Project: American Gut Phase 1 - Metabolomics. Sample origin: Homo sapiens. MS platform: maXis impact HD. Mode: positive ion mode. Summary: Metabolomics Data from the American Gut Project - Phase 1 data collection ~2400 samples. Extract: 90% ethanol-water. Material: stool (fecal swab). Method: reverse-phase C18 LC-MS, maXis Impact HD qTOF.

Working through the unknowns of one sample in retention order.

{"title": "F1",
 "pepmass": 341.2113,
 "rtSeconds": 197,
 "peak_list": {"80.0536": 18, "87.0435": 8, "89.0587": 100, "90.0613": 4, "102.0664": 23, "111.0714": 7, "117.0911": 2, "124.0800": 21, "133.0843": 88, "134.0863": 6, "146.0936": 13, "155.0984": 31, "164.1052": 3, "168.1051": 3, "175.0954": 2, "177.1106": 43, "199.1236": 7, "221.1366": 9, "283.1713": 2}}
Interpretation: Low-mass fragments fit 89.0587 C4H9O2+, 87.0435 C4H7O2+. Often a marker: 89.0587 (polyethylene glycol unit); isomers are possible. Formula: undetermined. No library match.

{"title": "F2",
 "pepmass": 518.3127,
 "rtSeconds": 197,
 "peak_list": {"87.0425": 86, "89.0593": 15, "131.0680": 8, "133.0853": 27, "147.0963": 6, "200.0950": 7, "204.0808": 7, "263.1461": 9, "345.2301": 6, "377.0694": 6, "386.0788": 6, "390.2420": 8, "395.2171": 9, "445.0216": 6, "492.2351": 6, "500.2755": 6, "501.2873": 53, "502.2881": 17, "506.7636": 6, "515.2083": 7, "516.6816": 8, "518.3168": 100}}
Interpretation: Losses from the precursor: NH3 to 501.2873. Low-mass fragments fit 89.0593 C4H9O2+. Often a marker: 89.0593 (polyethylene glycol unit); isomers are possible. Formula: undetermined. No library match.

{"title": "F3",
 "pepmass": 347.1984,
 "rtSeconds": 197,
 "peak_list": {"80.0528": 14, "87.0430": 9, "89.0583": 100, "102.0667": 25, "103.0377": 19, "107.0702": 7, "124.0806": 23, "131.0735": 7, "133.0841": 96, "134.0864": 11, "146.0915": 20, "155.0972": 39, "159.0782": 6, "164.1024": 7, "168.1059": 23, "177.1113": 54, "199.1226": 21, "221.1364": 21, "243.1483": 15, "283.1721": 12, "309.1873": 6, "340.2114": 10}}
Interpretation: Reads as magnesium adduct ion (MgC18H31N2OS+).

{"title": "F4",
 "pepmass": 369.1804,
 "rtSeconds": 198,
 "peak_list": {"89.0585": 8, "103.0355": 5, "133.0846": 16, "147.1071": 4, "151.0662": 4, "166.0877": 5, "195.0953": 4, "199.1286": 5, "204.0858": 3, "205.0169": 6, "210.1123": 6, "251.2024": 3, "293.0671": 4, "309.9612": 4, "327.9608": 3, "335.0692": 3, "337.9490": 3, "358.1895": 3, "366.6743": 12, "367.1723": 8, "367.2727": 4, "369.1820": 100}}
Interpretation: Best ion formula, uncertain: C21H25N2O4+.

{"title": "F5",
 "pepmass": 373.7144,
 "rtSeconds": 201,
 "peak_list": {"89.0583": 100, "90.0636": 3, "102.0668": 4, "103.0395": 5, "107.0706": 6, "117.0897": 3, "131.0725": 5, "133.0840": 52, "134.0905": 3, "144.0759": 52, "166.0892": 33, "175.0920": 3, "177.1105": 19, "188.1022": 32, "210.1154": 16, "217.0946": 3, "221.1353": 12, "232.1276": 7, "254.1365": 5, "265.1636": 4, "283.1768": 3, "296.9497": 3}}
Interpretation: Low-mass fragments fit 144.0759 C5H10N3O2+, 107.0706 C4H11O3+, 103.0395 C4H7O3+. Formula: undetermined. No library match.

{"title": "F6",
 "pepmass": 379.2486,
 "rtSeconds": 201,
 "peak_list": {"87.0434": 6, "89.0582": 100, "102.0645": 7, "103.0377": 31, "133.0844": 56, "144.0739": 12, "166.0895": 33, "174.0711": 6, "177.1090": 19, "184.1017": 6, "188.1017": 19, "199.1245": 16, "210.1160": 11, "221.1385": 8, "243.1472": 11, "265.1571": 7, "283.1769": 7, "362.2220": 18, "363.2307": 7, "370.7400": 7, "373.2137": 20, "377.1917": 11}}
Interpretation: Best ion formula, uncertain: C22H35O5+. This scan alone may not settle the call.

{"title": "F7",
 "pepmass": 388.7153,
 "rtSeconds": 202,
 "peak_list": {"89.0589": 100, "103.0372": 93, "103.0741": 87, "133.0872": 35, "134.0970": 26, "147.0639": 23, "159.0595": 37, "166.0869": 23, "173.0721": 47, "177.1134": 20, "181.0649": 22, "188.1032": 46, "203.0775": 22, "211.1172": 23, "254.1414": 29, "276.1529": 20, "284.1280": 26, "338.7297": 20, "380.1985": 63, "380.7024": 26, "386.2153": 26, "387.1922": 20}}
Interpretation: Low-mass fragments fit 166.0869 C9H12NO2+, 134.0970 C9H12N+, 89.0589 C4H9O2+. Often a marker: 89.0589 (polyethylene glycol unit); isomers are possible. Formula: undetermined. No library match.

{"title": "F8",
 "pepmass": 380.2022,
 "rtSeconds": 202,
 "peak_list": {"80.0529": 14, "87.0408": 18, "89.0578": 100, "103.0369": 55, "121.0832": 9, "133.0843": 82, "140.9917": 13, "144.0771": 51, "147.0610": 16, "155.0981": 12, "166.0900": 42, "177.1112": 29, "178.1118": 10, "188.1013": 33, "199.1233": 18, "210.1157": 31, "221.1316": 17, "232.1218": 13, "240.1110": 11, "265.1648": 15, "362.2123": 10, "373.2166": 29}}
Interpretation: Reads as magnesium adduct ion (MgC17H30N3O5+).

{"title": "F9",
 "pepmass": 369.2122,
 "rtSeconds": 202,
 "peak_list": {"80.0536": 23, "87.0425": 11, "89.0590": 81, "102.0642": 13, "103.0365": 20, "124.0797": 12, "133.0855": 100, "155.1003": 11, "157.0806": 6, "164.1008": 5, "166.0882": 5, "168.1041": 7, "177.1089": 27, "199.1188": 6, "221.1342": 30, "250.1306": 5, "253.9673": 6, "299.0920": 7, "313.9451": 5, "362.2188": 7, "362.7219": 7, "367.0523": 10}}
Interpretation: Reads as magnesium adduct ion (MgC15H36NO5Cl+).

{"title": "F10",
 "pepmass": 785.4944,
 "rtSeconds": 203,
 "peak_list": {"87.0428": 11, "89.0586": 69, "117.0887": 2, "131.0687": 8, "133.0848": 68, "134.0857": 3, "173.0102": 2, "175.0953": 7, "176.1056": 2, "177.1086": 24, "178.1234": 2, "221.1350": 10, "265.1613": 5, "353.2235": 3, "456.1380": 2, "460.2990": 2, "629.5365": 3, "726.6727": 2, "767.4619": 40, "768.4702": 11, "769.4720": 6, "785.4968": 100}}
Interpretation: [M+NH4]+ of C34H70O18, probably HO-PEG17-OH, OCCOCCOCCOCCOCCOCCOCCOCCOCCOCCOCCOCCOCCOCCOCCOCCOCCO. The selected precursor is its M+1 isotope peak.

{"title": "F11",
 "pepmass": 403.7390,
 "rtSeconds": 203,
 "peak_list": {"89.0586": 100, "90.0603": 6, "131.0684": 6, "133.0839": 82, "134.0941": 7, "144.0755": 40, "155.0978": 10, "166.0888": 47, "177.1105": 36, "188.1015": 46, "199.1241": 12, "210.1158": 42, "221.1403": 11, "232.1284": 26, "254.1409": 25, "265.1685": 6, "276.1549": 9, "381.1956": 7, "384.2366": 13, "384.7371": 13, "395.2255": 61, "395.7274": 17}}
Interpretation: Low-mass fragments fit 144.0755 C5H10N3O2+, 89.0586 C4H9O2+. Often a marker: 89.0586 (polyethylene glycol unit); isomers are possible. Formula: undetermined. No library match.

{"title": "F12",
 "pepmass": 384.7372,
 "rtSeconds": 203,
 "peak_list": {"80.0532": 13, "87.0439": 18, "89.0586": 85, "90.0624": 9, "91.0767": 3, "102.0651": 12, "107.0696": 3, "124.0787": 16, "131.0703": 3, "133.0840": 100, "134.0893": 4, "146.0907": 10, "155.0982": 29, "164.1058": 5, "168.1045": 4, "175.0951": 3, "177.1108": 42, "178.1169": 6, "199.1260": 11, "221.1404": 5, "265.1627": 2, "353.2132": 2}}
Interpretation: Low-mass fragments fit 102.0651 C3H8N3O+, 89.0586 C4H9O2+, 87.0439 C4H7O2+. Often a marker: 89.0586 (polyethylene glycol unit); isomers are possible. Formula: undetermined. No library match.

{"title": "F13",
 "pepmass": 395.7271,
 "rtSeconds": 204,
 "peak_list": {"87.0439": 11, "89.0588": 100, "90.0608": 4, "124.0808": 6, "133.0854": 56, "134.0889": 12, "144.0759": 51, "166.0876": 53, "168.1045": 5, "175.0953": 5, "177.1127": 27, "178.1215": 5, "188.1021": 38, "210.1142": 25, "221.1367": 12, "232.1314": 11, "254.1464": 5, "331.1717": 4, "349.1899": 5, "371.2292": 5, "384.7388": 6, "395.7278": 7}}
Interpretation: Low-mass fragments fit 144.0759 C5H10N3O2+, 89.0588 C4H9O2+, 87.0439 C4H7O2+. Often a marker: 89.0588 (polyethylene glycol unit); isomers are possible. Formula: undetermined. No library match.

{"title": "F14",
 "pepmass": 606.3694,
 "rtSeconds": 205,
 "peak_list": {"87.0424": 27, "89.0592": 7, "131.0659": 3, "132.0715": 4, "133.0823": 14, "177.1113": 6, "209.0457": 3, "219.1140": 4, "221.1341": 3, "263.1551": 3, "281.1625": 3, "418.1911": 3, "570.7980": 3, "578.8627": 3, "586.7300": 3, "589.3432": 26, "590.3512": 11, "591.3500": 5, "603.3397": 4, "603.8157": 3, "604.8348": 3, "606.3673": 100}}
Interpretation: Best ion formula, uncertain: C26H56NO14+.

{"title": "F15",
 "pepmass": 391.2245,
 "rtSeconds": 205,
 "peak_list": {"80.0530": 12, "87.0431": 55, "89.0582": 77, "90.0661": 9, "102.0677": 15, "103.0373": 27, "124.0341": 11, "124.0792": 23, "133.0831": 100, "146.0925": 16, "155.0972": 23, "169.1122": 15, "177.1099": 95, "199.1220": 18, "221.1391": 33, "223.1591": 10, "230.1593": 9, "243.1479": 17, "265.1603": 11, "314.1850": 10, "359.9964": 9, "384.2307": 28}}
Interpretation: Reads as magnesium adduct ion (MgC14H36N2O7Na+).

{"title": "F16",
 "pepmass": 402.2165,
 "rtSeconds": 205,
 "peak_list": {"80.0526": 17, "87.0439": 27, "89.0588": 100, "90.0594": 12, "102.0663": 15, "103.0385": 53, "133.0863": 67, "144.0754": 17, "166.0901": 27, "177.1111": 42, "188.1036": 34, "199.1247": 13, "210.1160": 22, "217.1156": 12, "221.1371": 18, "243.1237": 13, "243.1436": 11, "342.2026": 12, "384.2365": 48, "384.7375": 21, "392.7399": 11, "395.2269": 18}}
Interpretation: Reads as magnesium adduct ion (MgC12H34N4O9+).

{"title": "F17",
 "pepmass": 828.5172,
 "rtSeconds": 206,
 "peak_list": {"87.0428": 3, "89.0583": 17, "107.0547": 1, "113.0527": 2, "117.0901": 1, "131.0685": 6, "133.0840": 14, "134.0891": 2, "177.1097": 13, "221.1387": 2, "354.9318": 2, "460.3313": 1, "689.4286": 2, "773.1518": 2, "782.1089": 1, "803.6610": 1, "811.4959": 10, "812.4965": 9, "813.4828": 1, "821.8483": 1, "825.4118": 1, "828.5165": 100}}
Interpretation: Best ion formula, uncertain: C36H78NO19+. This scan alone may not settle the call.

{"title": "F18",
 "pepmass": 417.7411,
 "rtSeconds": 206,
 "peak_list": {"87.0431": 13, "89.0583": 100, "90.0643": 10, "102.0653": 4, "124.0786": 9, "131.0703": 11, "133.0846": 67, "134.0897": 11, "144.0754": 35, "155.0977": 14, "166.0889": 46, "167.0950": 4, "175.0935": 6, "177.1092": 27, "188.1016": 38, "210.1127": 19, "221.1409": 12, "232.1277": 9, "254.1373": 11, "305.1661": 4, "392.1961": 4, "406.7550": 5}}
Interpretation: Low-mass fragments fit 131.0703 C6H11O3+, 87.0431 C4H7O2+. Formula: undetermined. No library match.

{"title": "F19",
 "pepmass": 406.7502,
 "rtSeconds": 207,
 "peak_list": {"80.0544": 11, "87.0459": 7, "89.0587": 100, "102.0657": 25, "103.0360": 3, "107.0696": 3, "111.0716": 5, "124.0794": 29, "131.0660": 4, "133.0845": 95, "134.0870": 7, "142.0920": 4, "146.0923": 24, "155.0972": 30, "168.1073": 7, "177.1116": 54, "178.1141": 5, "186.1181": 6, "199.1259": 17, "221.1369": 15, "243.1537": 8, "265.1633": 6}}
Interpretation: Low-mass fragments fit 102.0657 C3H8N3O+, 89.0587 C4H9O2+. Often a marker: 89.0587 (polyethylene glycol unit); isomers are possible. Formula: undetermined. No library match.

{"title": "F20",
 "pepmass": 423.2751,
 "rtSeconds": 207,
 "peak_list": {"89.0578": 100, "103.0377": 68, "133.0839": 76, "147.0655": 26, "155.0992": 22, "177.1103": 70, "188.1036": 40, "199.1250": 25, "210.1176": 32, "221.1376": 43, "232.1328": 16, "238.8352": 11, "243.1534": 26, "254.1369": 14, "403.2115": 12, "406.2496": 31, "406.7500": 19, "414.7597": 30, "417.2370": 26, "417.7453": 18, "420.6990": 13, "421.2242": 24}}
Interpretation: Best ion formula, uncertain: C24H39O6+. This scan alone may not settle the call. Some main peaks are unassigned, so the spectrum may be mixed.

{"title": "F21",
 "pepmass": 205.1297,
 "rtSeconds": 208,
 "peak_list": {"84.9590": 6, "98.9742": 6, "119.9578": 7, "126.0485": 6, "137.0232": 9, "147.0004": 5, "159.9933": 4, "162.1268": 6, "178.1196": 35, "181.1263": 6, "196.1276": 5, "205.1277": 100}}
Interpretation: Losses from the precursor: HCN to 178.1196. Formula: undetermined. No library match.

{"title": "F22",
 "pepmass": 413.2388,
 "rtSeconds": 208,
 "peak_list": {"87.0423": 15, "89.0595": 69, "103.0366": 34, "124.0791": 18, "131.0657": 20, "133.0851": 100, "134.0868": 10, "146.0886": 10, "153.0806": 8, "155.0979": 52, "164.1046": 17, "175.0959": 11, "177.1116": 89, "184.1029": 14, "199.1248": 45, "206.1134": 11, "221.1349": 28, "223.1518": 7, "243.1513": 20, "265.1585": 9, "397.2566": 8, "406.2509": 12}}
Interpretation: Reads as magnesium adduct ion (MgC15H39N3O6S+).
